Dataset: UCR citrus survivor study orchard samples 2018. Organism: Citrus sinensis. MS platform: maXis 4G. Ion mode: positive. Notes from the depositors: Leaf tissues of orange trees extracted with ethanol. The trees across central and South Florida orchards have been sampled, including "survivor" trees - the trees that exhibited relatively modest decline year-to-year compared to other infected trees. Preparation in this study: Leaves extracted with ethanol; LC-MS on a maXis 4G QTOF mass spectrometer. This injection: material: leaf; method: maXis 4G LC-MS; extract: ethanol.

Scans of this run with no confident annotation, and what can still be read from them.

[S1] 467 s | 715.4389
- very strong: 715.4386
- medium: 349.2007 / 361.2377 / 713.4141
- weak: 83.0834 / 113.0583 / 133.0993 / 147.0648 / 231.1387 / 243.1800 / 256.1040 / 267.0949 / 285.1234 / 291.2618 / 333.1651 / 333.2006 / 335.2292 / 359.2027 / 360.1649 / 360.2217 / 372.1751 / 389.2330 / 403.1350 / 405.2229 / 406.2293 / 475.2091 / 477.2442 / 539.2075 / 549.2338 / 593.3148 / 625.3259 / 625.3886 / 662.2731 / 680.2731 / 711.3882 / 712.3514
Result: Best ion formula, uncertain: C39H64NaO10+. A better scan would help confirm this.

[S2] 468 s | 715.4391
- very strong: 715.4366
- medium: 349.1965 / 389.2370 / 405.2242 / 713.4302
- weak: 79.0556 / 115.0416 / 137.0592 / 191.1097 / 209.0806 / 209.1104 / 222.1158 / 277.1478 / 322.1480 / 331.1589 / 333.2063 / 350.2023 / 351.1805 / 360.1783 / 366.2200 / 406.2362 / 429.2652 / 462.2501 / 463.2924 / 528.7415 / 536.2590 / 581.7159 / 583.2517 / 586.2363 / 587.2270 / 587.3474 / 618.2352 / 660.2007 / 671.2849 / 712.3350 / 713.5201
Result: Best ion formula, uncertain: C39H64NaO10+.

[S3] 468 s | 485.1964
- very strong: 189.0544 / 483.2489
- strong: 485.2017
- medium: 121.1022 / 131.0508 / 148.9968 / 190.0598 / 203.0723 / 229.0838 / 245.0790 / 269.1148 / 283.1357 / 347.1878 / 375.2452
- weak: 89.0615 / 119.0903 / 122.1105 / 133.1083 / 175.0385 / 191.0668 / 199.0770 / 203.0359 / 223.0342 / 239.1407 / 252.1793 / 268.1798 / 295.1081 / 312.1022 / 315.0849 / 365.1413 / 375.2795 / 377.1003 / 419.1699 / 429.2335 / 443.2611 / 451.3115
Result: The ion is C30H29O6+. A better scan would help confirm this. Much of the strong signal is not assigned to this ion.

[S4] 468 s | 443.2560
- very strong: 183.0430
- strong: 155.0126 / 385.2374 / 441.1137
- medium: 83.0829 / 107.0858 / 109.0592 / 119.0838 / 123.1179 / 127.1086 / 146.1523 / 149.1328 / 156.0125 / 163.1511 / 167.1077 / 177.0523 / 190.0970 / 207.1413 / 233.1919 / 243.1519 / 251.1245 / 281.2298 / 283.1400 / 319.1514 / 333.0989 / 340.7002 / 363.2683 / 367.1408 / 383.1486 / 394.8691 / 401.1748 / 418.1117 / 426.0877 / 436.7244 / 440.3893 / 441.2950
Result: Fragments with one fitting formula: 149.1328 C11H17+, 107.0858 C8H11+.

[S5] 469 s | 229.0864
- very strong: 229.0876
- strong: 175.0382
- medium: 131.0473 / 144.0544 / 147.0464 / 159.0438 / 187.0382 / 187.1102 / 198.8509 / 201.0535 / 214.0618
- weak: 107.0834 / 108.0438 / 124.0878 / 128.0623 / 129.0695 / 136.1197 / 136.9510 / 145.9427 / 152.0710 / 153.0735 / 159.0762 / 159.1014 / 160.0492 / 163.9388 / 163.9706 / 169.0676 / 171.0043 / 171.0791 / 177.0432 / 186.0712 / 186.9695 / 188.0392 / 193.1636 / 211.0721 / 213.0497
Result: The ion is C14H13O3+.

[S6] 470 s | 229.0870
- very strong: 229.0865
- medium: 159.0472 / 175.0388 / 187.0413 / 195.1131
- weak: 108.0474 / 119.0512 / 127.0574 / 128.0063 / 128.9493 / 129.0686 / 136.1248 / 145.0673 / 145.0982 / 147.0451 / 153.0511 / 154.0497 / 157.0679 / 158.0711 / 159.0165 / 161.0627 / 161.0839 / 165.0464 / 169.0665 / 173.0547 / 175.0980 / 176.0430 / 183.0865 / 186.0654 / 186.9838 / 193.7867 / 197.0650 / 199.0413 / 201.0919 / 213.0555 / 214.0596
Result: Best ion formula, uncertain: C14H13O3+.

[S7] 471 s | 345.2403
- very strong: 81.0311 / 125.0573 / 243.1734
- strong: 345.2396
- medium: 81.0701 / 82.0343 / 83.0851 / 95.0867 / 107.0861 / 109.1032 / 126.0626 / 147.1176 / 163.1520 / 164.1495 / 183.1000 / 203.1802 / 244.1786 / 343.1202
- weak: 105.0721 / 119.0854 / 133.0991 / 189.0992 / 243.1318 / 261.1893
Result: Likely formula C20H34O3 ([M+Na]+, ion C20H34NaO3+). Confidence 0.84.
Structure candidates for C20H34O3 [M+Na]+, most likely first: CC(C)CC(=O)OC1CC2(C)OC(C)(C)C1CC1C(C)CCC12 (0.11); CC1=CCC2(C)CCC(O)(C(C)C)C2C(OC(=O)CC(C)C)C1 (0.05); CCC(C)C(=O)OC(C)(C)C12CC3CC(C1)C(C(C)(C)O)(C3)C2 (0.04); none of these (0.80)
Peaks: 81.0311 C3H6NaO+; 81.0701 C6H9+; 83.0851 C6H11+; 107.0861 C8H11+; 119.0854 C9H11+; 125.0573 C5H10NaO2+; 147.1176 C11H15+; 183.1000 C8H16NaO3+; 203.1802 C15H23+; 345.2396 C20H34NaO3+ precursor

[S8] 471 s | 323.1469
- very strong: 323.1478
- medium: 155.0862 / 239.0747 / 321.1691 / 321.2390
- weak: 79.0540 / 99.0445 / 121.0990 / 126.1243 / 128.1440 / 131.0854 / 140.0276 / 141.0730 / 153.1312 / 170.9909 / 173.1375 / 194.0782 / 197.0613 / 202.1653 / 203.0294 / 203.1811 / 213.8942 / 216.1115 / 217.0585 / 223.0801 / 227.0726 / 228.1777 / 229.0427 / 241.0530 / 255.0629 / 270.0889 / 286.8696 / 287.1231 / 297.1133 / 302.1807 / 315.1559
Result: Fragments with one fitting formula: 155.0862 C12H11+, 131.0854 C10H11+, 128.1440 C8H18N+, 99.0445 C5H7O2+, 79.0540 C6H7+.

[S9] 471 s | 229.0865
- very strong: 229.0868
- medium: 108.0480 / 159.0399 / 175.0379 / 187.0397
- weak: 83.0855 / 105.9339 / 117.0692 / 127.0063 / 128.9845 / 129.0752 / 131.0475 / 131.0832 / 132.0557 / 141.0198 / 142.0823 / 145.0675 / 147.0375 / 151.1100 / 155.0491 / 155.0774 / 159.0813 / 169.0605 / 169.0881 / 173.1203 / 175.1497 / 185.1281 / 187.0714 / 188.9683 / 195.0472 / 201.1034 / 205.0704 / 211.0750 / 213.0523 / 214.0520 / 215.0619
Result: Best ion formula, uncertain: C14H13O3+.

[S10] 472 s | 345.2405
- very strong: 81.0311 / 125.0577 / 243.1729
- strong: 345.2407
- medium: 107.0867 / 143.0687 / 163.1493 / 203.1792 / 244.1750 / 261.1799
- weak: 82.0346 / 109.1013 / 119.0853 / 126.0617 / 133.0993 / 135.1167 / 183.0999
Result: Likely formula C20H34O3 ([M+Na]+, ion C20H34NaO3+). Confidence 0.85.
Structure candidates for C20H34O3 [M+Na]+, most likely first: CC(C)CC(=O)OC1CC2(C)OC(C)(C)C1CC1C(C)CCC12 (0.11); CC1=CCC2(C)CCC(O)(C(C)C)C2C(OC(=O)CC(C)C)C1 (0.05); CCC(C)C(=O)OC(C)(C)C12CC3CC(C1)C(C(C)(C)O)(C3)C2 (0.04); none of these (0.80)
Peaks: 81.0311 C3H6NaO+; 119.0853 C9H11+; 125.0577 C5H10NaO2+; 143.0687 C5H12NaO3+; 183.0999 C8H16NaO3+; 203.1792 C15H23+; 243.1729 C15H24NaO+; 345.2407 C20H34NaO3+ precursor

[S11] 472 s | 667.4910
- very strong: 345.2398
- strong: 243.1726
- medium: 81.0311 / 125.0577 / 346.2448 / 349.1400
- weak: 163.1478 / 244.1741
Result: Best ion formula, uncertain: C40H68NaO6+. Confidence 0.57.
Peaks: 81.0311 C3H6NaO+; 125.0577 C5H10NaO2+; 243.1726 C15H24NaO+; 345.2398 C20H34NaO3+

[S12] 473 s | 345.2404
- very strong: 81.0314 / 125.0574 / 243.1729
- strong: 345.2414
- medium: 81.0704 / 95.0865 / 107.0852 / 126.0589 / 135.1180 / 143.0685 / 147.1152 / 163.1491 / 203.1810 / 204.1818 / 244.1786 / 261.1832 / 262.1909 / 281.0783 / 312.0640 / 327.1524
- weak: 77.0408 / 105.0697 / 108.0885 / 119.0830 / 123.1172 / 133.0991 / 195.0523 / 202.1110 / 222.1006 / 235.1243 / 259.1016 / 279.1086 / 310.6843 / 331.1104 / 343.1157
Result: Likely formula C20H34O3 ([M+Na]+, ion C20H34NaO3+). Confidence 0.84.
Structure candidates for C20H34O3 [M+Na]+, most likely first: CC(C)CC(=O)OC1CC2(C)OC(C)(C)C1CC1C(C)CCC12 (0.11); CC1=CCC2(C)CCC(O)(C(C)C)C2C(OC(=O)CC(C)C)C1 (0.05); CCC(C)C(=O)OC(C)(C)C12CC3CC(C1)C(C(C)(C)O)(C3)C2 (0.04); none of these (0.80)
Peaks: 81.0314 C3H6NaO+; 81.0704 C6H9+; 95.0865 C7H11+; 105.0697 C8H9+; 107.0852 C8H11+; 125.0574 C5H10NaO2+; 135.1180 C10H15+; 143.0685 C5H12NaO3+; 163.1491 C12H19+; 243.1729 C15H24NaO+; 261.1832 C15H26NaO2+ (loss of C5H8O); 345.2414 C20H34NaO3+ precursor

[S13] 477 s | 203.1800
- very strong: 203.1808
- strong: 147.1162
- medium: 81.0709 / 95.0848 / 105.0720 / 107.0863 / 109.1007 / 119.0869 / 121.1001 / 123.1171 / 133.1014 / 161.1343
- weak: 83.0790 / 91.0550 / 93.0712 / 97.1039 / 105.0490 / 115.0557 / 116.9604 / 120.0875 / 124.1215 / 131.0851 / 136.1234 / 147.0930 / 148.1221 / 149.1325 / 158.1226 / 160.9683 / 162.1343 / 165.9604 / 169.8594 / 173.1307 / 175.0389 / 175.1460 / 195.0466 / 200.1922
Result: Likely formula C15H24O ([M+H-H2O]+, ion C15H23+). A better scan would help confirm this. Confidence 0.78.
Structure candidates for C15H24O [M+H-H2O]+, most likely first: CC1=C2C=C(C(C)C)CCC2(C)C(O)CC1 (0.15); CC(C)C1=CC2=C(CCC2(C)O)C(C)CC1 (0.10); none of these (0.75)
Peaks: 81.0709 C6H9+; 91.0550 C7H7+; 95.0848 C7H11+; 107.0863 C8H11+ (loss of C7H12); 109.1007 C8H13+ (loss of C7H10); 123.1171 C9H15+ (loss of C6H8); 131.0851 C10H11+ (loss of C5H12); 133.1014 C10H13+ (loss of C5H10); 147.1162 C11H15+ (loss of C4H8); 149.1325 C11H17+ (loss of C4H6); 203.1808 C15H23+ precursor

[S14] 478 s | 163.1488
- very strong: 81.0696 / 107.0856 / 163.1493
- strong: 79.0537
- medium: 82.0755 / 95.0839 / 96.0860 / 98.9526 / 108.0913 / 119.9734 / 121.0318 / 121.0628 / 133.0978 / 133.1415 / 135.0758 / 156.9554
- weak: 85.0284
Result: The ion is C12H19+. A better scan would help confirm this. Confidence 0.96.
Peaks: 79.0537 C6H7+ (loss of C6H12); 81.0696 C6H9+ (loss of C6H10); 107.0856 C8H11+ (loss of C4H8); 163.1493 C12H19+ precursor

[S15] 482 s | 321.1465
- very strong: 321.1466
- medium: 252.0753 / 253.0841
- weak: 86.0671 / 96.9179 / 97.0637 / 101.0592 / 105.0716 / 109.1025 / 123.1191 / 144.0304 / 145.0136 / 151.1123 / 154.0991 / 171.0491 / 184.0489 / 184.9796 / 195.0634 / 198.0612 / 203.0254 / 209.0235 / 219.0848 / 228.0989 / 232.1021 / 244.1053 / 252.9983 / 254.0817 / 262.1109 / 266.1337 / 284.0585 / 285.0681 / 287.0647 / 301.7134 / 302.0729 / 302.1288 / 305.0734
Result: Likely formula C19H22O3 ([M+Na]+, ion C19H22NaO3+). A better scan would help confirm this. Confidence 0.77.
Structure candidates for C19H22O3 [M+Na]+, most likely first: 3,3-bis(3-methylbut-2-enyl)chromene-2,4-dione, CC(C)=CCC1(CC=C(C)C)C(=O)Oc2ccccc2C1=O (0.10); CC(C)=CCOc1ccc2c3c(c(=O)oc2c1C)CCCC3 (0.05); 7-(3-methylbut-1-enoxy)-8-(3-methylbut-1-enyl)chromen-2-one, CC(C)C=COc1ccc2ccc(=O)oc2c1C=CC(C)C (0.03); none of these (0.82)
Peaks: 101.0592 C5H9O2+; 151.1123 C10H15O+; 252.0753 C14H13NaO3+•; 253.0841 C14H14NaO3+ (loss of C5H8); 321.1466 C19H22NaO3+ precursor
